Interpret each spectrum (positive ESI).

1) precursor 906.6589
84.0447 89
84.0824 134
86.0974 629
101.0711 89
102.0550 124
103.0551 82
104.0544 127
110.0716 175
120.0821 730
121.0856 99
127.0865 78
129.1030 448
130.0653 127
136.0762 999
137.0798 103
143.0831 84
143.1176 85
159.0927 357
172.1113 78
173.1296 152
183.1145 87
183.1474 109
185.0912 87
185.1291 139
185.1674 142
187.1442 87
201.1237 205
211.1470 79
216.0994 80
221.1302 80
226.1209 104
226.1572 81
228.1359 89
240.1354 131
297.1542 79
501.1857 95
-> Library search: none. No formula scored well. Small ions: 159.0927 C10H11N2+, 130.0653 C9H8N+, 110.0716 C5H8N3+, 103.0551 C8H7+, 102.0550 C4H8NO2+, 101.0711 C4H9N2O+, 86.0974 C5H12N+, 84.0447 C4H6NO+. Often a marker: 159.0927 (tryptophan immonium), 110.0716 (histidine immonium), 86.0974 (leucine or isoleucine immonium); isomers are possible. It comes off at 5.2 min.

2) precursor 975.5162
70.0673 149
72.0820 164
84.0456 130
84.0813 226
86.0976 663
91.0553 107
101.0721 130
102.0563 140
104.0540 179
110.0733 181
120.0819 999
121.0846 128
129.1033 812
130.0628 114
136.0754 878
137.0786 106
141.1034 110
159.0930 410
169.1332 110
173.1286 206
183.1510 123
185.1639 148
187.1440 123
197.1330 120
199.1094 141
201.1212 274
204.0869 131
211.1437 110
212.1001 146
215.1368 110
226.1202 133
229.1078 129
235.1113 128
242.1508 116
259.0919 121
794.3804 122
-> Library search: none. No formula scored well. Small ions: 141.1034 C7H13N2O+, 102.0563 C4H8NO2+, 101.0721 C4H9N2O+, 91.0553 C7H7+, 86.0976 C5H12N+, 84.0813 C5H10N+, 84.0456 C4H6NO+, 72.0820 C4H10N+. Often a marker: 86.0976 (leucine or isoleucine immonium), 84.0813 (lysine or pipecolate immonium); isomers are possible. It comes off at 5.2 min.

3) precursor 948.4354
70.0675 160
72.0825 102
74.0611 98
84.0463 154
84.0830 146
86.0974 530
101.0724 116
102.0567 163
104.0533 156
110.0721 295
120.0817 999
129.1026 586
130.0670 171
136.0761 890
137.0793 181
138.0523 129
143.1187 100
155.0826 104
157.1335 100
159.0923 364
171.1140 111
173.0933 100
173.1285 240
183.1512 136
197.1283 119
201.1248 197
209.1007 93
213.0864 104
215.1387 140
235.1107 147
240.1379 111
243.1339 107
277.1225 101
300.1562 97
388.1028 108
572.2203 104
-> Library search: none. No formula scored well. Small ions: 159.0923 C10H11N2+, 143.1187 C7H15N2O+, 86.0974 C5H12N+, 74.0611 C3H8NO+. Often a marker: 159.0923 (tryptophan immonium), 86.0974 (leucine or isoleucine immonium); isomers are possible. It comes off at 5.2 min.

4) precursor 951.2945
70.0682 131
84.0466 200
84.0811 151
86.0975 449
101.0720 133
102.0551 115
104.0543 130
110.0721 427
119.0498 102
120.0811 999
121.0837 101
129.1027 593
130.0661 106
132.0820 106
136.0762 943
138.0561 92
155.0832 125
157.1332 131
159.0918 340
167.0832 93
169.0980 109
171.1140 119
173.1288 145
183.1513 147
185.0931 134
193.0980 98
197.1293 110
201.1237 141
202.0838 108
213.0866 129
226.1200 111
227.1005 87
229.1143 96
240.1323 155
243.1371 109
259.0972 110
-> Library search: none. No formula scored well. Small ions: 159.0918 C10H11N2+, 138.0561 C7H8NO2+, 132.0820 C9H10N+, 130.0661 C9H8N+, 102.0551 C4H8NO2+, 101.0720 C4H9N2O+, 86.0975 C5H12N+, 84.0811 C5H10N+. Often a marker: 159.0918 (tryptophan immonium), 86.0975 (leucine or isoleucine immonium), 84.0811 (lysine or pipecolate immonium); isomers are possible. It comes off at 5.3 min.

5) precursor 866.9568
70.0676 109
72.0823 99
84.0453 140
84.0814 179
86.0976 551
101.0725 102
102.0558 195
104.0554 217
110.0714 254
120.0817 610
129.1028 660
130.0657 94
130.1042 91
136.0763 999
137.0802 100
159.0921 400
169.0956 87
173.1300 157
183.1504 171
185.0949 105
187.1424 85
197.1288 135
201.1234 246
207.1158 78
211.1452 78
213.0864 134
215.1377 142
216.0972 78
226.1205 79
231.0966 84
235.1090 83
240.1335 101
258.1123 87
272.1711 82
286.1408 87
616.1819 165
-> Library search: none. No formula scored well. Small ions: 159.0921 C10H11N2+, 130.0657 C9H8N+, 110.0714 C5H8N3+, 102.0558 C4H8NO2+, 86.0976 C5H12N+, 84.0814 C5H10N+, 84.0453 C4H6NO+. Often a marker: 159.0921 (tryptophan immonium), 110.0714 (histidine immonium), 86.0976 (leucine or isoleucine immonium); isomers are possible. It comes off at 5.3 min.

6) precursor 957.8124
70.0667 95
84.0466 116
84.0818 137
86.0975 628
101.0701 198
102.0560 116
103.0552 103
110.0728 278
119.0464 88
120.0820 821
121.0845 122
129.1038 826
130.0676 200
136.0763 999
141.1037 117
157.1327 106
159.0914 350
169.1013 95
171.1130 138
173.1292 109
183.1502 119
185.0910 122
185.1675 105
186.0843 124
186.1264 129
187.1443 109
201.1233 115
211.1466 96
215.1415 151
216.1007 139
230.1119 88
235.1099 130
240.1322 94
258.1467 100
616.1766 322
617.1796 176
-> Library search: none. No formula scored well. Small ions: 169.1013 C13H13+, 141.1037 C7H13N2O+, 103.0552 C8H7+, 102.0560 C4H8NO2+, 86.0975 C5H12N+, 84.0818 C5H10N+. Often a marker: 86.0975 (leucine or isoleucine immonium); isomers are possible. It comes off at 5.3 min.

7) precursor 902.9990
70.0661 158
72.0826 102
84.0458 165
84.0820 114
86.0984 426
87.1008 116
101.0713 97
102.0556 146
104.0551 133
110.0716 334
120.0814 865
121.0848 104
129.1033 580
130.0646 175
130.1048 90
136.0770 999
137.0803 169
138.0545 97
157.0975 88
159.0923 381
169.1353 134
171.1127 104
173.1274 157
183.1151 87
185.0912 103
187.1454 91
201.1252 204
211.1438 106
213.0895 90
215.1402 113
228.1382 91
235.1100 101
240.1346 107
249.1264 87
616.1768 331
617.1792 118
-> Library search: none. No formula scored well. Small ions: 169.1353 C9H17N2O+, 159.0923 C10H11N2+, 110.0716 C5H8N3+, 102.0556 C4H8NO2+, 101.0713 C4H9N2O+, 84.0820 C5H10N+, 70.0661 C4H8N+. Often a marker: 159.0923 (tryptophan immonium), 110.0716 (histidine immonium), 70.0661 (proline immonium); isomers are possible. It comes off at 5.3 min.

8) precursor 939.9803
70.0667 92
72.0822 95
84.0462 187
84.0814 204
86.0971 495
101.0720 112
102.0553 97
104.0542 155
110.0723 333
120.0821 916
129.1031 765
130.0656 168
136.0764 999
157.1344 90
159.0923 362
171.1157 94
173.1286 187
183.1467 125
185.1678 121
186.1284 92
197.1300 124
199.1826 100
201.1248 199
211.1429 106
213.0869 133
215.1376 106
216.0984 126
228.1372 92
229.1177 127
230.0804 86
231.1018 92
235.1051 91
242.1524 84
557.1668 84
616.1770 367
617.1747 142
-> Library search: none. No formula scored well. Small ions: 159.0923 C10H11N2+, 157.1344 C8H17N2O+, 130.0656 C9H8N+, 102.0553 C4H8NO2+, 101.0720 C4H9N2O+, 86.0971 C5H12N+, 84.0814 C5H10N+. Often a marker: 159.0923 (tryptophan immonium), 130.0656 (indole methylene), 86.0971 (leucine or isoleucine immonium); isomers are possible. It comes off at 5.3 min.

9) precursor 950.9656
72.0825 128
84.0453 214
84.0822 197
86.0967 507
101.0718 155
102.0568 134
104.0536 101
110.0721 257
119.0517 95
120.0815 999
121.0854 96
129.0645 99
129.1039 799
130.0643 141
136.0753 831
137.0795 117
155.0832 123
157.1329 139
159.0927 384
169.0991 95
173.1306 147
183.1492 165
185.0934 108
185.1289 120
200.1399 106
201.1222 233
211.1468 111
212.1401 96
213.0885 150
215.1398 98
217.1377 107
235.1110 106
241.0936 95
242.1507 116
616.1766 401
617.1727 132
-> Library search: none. No formula scored well. Small ions: 159.0927 C10H11N2+, 101.0718 C4H9N2O+, 86.0967 C5H12N+, 84.0453 C4H6NO+. Often a marker: 159.0927 (tryptophan immonium), 86.0967 (leucine or isoleucine immonium), 84.0453 (glutamate or glutamine fragment); isomers are possible. It comes off at 5.3 min.

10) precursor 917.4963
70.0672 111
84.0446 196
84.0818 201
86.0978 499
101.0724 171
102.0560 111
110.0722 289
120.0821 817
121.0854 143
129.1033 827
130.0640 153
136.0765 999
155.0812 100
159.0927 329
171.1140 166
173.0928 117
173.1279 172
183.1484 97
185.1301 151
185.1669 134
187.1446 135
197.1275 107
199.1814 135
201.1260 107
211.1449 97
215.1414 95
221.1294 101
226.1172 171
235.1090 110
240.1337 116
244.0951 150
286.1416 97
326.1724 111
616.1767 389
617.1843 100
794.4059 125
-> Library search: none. No formula scored well. Small ions: 173.0928 C7H13N2O3+, 159.0927 C10H11N2+, 102.0560 C4H8NO2+, 84.0818 C5H10N+, 84.0446 C4H6NO+. Often a marker: 159.0927 (tryptophan immonium), 84.0818 (lysine or pipecolate immonium), 84.0446 (glutamate or glutamine fragment); isomers are possible. It comes off at 5.3 min.

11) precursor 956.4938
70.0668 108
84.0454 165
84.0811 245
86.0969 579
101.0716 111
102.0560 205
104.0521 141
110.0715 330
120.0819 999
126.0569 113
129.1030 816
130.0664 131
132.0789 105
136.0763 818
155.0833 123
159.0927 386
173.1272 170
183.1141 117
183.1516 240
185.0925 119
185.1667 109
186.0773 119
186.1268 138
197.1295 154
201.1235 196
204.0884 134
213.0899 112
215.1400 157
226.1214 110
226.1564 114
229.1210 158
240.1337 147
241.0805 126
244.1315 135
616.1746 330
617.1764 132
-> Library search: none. No formula scored well. Small ions: 159.0927 C10H11N2+, 130.0664 C9H8N+, 110.0715 C5H8N3+, 102.0560 C4H8NO2+, 101.0716 C4H9N2O+, 86.0969 C5H12N+, 84.0811 C5H10N+, 84.0454 C4H6NO+. Often a marker: 159.0927 (tryptophan immonium), 110.0715 (histidine immonium), 86.0969 (leucine or isoleucine immonium); isomers are possible. It comes off at 5.3 min.

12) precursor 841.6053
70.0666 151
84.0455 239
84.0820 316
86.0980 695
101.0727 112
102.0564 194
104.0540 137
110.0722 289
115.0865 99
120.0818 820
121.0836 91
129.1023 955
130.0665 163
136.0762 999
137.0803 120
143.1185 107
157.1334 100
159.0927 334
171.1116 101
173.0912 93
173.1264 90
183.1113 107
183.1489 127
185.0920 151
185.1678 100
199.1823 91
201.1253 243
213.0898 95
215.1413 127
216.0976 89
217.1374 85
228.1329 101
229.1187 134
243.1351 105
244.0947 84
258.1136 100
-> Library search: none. No formula scored well. Small ions: 159.0927 C10H11N2+, 130.0665 C9H8N+, 115.0865 C5H11N2O+, 84.0820 C5H10N+, 84.0455 C4H6NO+. Often a marker: 159.0927 (tryptophan immonium), 130.0665 (indole methylene), 84.0820 (lysine or pipecolate immonium); isomers are possible. It comes off at 5.3 min.

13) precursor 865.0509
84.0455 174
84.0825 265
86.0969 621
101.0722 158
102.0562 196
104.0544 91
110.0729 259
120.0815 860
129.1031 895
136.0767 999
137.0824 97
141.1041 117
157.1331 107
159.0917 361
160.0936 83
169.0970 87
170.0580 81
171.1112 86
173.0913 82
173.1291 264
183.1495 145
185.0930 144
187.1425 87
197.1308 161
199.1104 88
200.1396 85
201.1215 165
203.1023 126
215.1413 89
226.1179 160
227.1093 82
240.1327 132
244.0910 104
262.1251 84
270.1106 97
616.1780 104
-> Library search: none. No formula scored well. Small ions: 159.0917 C10H11N2+, 102.0562 C4H8NO2+, 101.0722 C4H9N2O+, 86.0969 C5H12N+, 84.0455 C4H6NO+. Often a marker: 159.0917 (tryptophan immonium), 86.0969 (leucine or isoleucine immonium), 84.0455 (glutamate or glutamine fragment); isomers are possible. It comes off at 5.3 min.

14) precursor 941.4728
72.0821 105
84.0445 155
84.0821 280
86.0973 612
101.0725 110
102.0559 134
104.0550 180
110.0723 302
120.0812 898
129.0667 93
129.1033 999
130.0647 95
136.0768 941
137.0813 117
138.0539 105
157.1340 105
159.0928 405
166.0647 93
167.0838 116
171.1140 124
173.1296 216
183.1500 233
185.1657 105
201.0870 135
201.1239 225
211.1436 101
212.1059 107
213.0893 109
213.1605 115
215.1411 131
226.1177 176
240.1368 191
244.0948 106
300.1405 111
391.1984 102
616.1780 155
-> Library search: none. No formula scored well. Small ions: 159.0928 C10H11N2+, 129.0667 C5H9N2O2+, 102.0559 C4H8NO2+, 86.0973 C5H12N+, 84.0821 C5H10N+, 84.0445 C4H6NO+. Often a marker: 159.0928 (tryptophan immonium), 86.0973 (leucine or isoleucine immonium), 84.0821 (lysine or pipecolate immonium); isomers are possible. It comes off at 5.4 min.

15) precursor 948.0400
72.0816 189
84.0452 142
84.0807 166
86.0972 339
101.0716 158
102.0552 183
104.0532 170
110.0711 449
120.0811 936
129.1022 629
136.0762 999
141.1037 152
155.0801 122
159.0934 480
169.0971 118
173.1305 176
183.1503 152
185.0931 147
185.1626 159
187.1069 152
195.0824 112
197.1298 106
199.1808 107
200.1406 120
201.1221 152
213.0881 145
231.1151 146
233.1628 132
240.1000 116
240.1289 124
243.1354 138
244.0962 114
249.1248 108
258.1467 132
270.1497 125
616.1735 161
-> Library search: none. No formula scored well. Small ions: 141.1037 C7H13N2O+, 110.0711 C5H8N3+, 102.0552 C4H8NO2+, 101.0716 C4H9N2O+, 86.0972 C5H12N+, 84.0807 C5H10N+, 84.0452 C4H6NO+, 72.0816 C4H10N+. Often a marker: 110.0711 (histidine immonium), 86.0972 (leucine or isoleucine immonium), 84.0807 (lysine or pipecolate immonium); isomers are possible. It comes off at 5.4 min.

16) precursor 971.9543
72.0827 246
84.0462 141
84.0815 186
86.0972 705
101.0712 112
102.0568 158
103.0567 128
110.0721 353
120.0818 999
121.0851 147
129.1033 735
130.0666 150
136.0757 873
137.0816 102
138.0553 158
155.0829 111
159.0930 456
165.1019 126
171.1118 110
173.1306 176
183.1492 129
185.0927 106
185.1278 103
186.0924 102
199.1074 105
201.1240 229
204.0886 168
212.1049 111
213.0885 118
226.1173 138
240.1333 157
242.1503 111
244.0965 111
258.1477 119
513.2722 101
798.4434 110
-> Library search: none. No formula scored well. Small ions: 130.0666 C9H8N+, 101.0712 C4H9N2O+, 86.0972 C5H12N+, 84.0815 C5H10N+. Often a marker: 86.0972 (leucine or isoleucine immonium), 84.0815 (lysine or pipecolate immonium); isomers are possible. It comes off at 5.4 min.

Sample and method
Source: Homo sapiens
MS platform: impact
This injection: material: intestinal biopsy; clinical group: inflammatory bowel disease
Tags: IBD, Biopsy, GNPS, metabolomics
